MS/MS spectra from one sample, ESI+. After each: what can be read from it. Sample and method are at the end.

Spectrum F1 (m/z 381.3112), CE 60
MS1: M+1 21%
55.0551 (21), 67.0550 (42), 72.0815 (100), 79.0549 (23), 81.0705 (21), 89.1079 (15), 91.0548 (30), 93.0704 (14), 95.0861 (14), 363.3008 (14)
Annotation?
Assigned ions: 91.0548 C7H7+, 79.0549 C6H7+, 72.0815 C4H10N+, 67.0550 C5H7+. C22H41N2O3+; most likely C22H40N2O3 as [M+H]+. No structure assigned. (p = 0.74). Eluted at 3.8 min.

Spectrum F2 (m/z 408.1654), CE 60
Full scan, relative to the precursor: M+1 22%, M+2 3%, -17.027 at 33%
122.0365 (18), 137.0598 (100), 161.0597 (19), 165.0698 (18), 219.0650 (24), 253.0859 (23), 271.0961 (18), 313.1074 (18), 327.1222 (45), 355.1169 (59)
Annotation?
C20H26NO8+; most likely C20H22O8 as [M+NH4]+. No structure assigned. (p = 0.90). Eluted at 3.8 min.

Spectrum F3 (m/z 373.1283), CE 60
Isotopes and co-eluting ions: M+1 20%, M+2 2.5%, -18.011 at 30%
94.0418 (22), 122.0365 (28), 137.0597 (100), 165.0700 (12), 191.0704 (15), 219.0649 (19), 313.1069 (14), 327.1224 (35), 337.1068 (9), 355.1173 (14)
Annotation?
Tentative composition C20H21O7+. (p = 0.86). Eluted at 3.8 min.

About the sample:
Sample origin: Rattus norvegicus
Acquired on: Thermo Q Exactive Orbitrap
Health: CCl4-induced liver fibrosis
Time: 2 weeks
Dose: 0.315 g/kg body weight
Treatment: Rhododendron molle extract
Material: feces
Sample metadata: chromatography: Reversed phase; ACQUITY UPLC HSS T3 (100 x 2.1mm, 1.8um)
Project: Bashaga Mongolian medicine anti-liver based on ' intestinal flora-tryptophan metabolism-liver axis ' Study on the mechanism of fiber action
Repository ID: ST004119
